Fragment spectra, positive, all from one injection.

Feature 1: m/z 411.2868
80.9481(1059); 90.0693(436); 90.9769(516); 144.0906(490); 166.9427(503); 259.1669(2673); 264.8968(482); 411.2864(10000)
Likely formula C25H40O3 ([M+Na]+, ion C25H40NaO3+). Class: Prenol lipids. This scan alone may not settle the call. Retention time: 444 s.
Possible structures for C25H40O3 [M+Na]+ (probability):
  CCC1CC(CC)C2C3CC(CC3C(=O)OCOCC3(C)CC4CCC3C4)C12: 9%
  CCC1CC(CC)C2C3CC(CC3C(=O)OCOC3(CC)CC4CCC3C4)C12: 8%
  not listed: 83%
Peak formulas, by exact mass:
  259.1669: C15H24NaO2+
  411.2864: precursor

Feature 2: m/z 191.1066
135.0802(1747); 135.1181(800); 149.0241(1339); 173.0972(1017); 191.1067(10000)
Likely formula C12H14O2 ([M+H]+, ion C12H15O2+). Retention time: 444 s.
Possible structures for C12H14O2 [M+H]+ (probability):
  1-[4-(2-oxopropyl)phenyl]propan-1-one, CCC(=O)c1ccc(CC(C)=O)cc1: 12%
  6-methoxy-8-methyl-3,4-dihydro-2H-naphthalen-1-one, COc1cc(C)c2c(c1)CCCC2=O: 6%
  6-methoxy-4-methyl-1,2,3,4-tetrahydronaphthalen-1-one, COc1ccc2c(c1)C(C)CCC2=O: 3%
  not listed: 79%
Peak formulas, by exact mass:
  135.0802: C9H11O+ (loss of C3H4O)
  173.0972: C12H13O+ (loss of H2O)
  191.1067: precursor

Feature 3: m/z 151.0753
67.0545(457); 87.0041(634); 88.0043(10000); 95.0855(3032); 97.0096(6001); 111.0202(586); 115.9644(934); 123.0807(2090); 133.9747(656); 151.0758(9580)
Ion formula C9H11O2+; adduct and structure open. This scan alone may not settle the call. Retention time: 445 s.

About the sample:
Species: Rattus norvegicus
Instrument: Q Exactive
Preparation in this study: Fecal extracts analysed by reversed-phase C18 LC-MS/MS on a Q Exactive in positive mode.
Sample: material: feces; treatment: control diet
Data set: ONR Primary - Rat - fecal
